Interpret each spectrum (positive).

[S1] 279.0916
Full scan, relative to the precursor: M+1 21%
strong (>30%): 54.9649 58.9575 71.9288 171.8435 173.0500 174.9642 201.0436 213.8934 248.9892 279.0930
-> Tentative composition C18H16OP+. Some main peaks are unassigned, so the spectrum may be mixed. Retention time: 159 s. CE 10.

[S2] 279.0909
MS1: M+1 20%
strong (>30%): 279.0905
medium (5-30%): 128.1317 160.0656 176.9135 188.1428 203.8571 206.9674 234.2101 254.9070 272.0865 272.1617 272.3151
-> Tentative composition C18H16OP+. This scan alone may not settle the call. Some main peaks are unassigned, so the spectrum may be mixed. Retention time: 160 s. CE 10.

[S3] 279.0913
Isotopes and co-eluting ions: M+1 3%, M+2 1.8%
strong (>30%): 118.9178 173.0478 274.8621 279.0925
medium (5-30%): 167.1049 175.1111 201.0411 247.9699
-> Tentative composition C18H16OP+. Some main peaks are unassigned, so the spectrum may be mixed. Retention time: 161 s. CE 10.

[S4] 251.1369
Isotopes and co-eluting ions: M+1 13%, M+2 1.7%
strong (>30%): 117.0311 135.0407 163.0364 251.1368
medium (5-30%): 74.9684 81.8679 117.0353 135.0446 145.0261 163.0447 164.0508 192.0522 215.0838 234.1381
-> Tentative composition C13H19N2O3+. Some main peaks are unassigned, so the spectrum may be mixed. Retention time: 164 s. CE 10.

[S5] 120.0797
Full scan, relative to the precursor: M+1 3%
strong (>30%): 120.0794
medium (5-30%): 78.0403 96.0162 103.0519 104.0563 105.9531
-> Ion formula C8H10N+; adduct and structure open. This scan alone may not settle the call. Retention time: 164 s. CE 10.

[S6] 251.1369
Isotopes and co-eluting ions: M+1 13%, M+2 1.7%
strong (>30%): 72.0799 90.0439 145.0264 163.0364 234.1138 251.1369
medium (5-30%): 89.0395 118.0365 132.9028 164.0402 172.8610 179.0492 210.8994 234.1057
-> Ion formula C13H19N2O3+; adduct and structure open. Some main peaks are unassigned, so the spectrum may be mixed. Retention time: 165 s. CE 10.

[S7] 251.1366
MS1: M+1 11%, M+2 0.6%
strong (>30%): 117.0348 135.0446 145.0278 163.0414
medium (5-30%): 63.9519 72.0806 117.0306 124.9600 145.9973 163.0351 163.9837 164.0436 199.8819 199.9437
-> Likely Caffeoyl putrescin, NCCCCNC(=O)C=Cc1ccc(O)c(O)c1 (C13H18N2O3, [M+H]+). Some main peaks are unassigned, so the spectrum may be mixed. Retention time: 165 s. CE 10.

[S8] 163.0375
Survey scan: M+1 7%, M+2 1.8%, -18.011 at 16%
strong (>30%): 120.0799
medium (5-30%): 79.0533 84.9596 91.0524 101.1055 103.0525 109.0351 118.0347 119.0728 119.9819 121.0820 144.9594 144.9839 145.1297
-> Unassigned. Retention time: 166 s. CE 10.

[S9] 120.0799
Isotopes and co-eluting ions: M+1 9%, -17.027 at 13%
strong (>30%): 93.0704 [C7H9+] 120.0812 [C8H10N+ (precursor)]
medium (5-30%): 77.0375 [C6H5+] 103.0506 103.0551 120.0766
-> Tentative composition C8H10N+. Estimated probability 0.89. Retention time: 166 s. CE 10.

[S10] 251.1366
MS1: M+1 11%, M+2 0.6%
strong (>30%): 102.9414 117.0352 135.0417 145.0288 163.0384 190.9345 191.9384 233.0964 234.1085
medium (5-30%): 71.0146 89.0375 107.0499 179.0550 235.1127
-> Likely Caffeoyl putrescin, NCCCCNC(=O)C=Cc1ccc(O)c(O)c1 (C13H18N2O3, [M+H]+). Some main peaks are unassigned, so the spectrum may be mixed. Retention time: 166 s. CE 10.

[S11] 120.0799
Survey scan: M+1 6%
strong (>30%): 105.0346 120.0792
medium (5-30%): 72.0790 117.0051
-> Ion formula C8H10N+; adduct and structure open. Possibly formed in the source. Retention time: 167 s. CE 10.

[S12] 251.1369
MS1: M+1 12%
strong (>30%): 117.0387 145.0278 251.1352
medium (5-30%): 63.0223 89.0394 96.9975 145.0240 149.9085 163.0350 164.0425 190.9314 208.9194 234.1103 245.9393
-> Tentative composition C13H19N2O3+. This scan alone may not settle the call. Some main peaks are unassigned, so the spectrum may be mixed. Retention time: 167 s. CE 10.

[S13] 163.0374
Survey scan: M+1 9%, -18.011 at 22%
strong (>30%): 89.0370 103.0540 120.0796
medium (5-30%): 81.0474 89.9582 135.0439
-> Neutral losses: C2H2O3 to 89.0370. Retention time: 167 s. CE 10.

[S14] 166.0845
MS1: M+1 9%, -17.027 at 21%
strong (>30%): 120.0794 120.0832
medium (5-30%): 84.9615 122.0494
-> Likely formula C9H11NO2 ([M+H]+, ion C9H12NO2+). Some main peaks are unassigned, so the spectrum may be mixed. Retention time: 167 s. CE 10.

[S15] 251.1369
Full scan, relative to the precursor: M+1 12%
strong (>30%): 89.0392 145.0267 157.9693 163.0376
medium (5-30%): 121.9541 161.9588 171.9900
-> Likely Caffeoyl putrescin, NCCCCNC(=O)C=Cc1ccc(O)c(O)c1 (C13H18N2O3, [M+H]+). Some main peaks are unassigned, so the spectrum may be mixed. Retention time: 168 s. CE 10.

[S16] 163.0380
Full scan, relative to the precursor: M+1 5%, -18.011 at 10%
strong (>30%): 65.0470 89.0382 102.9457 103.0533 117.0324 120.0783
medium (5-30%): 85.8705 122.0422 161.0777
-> Tentative composition C9H7O3+. Possibly formed in the source. Some main peaks are unassigned, so the spectrum may be mixed. Retention time: 168 s. CE 10.

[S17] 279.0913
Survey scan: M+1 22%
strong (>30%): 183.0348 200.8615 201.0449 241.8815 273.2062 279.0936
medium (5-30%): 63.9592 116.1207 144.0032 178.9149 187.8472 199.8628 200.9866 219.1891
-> Likely Triphenylphosphine oxide, O=P(c1ccccc1)(c1ccccc1)c1ccccc1 or a close isomer (C18H15OP, [M+H]+). Some main peaks are unassigned, so the spectrum may be mixed. Retention time: 169 s. CE 10.

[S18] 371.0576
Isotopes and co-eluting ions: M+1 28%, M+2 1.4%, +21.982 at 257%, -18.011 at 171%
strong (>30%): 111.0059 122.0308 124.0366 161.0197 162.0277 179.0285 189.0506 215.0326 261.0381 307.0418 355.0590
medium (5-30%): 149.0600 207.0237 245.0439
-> Neutral losses: CH2O2 + H2O to 307.0418. Retention time: 170 s. CE 10.

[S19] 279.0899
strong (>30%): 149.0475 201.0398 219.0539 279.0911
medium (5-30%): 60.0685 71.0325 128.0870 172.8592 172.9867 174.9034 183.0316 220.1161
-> Ion formula C18H16OP+; adduct and structure open. This scan alone may not settle the call. Some main peaks are unassigned, so the spectrum may be mixed. Retention time: 171 s. CE 10.

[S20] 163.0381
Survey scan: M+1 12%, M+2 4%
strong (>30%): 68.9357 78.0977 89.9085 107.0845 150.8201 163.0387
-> Tentative composition C9H7O3+. This scan alone may not settle the call. Some main peaks are unassigned, so the spectrum may be mixed. Retention time: 174 s. CE 10.

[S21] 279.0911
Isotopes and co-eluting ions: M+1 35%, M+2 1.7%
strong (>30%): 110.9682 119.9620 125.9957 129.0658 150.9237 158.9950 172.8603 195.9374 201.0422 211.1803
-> Ion formula C18H16OP+; adduct and structure open. This scan alone may not settle the call. Some main peaks are unassigned, so the spectrum may be mixed. Retention time: 174 s. CE 10.

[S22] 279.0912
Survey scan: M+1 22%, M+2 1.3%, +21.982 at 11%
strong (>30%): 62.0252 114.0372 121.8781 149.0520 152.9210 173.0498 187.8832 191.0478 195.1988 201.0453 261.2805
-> Tentative composition C18H16OP+. Some main peaks are unassigned, so the spectrum may be mixed. Retention time: 175 s. CE 10.

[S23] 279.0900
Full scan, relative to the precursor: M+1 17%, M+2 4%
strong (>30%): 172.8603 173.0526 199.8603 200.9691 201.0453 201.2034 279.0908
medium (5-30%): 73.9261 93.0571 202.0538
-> Tentative composition C18H16OP+. Retention time: 177 s. CE 10.

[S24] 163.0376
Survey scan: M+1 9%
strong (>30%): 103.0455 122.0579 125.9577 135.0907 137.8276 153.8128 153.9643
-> Tentative composition C9H7O3+. This scan alone may not settle the call. Some main peaks are unassigned, so the spectrum may be mixed. Retention time: 177 s. CE 10.

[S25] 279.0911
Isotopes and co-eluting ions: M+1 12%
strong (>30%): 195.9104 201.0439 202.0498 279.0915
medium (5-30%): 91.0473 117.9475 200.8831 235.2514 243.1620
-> Tentative composition C18H16OP+. Some main peaks are unassigned, so the spectrum may be mixed. Retention time: 180 s. CE 10.

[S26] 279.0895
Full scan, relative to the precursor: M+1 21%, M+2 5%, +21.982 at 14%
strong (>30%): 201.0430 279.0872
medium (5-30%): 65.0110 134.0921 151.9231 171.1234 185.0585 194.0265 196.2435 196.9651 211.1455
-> Formula candidates: C12H15N4O2S+ (58% of fragment height). Neutral losses: C6H6 to 201.0430. Retention time: 182 s. CE 10.

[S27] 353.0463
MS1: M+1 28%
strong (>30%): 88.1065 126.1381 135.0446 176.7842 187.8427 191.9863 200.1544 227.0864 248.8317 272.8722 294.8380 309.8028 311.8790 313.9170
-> Tentative composition C15H13O10+. This scan alone may not settle the call. Some main peaks are unassigned, so the spectrum may be mixed. Retention time: 182 s. CE 10.

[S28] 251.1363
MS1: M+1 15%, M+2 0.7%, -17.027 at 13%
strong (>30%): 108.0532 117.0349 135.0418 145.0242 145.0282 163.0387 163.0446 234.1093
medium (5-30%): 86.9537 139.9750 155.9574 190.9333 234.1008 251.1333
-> Likely Caffeoyl putrescin, NCCCCNC(=O)C=Cc1ccc(O)c(O)c1 (C13H18N2O3, [M+H]+). Retention time: 182 s. CE 10.

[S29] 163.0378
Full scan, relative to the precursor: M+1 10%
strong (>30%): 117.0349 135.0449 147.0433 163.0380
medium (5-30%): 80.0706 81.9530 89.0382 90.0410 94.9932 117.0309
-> Ion formula C9H7O3+; adduct and structure open. Possibly formed in the source. Retention time: 182 s. CE 10.

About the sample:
Mass spectrometer: Waters SYNAPT G2-S
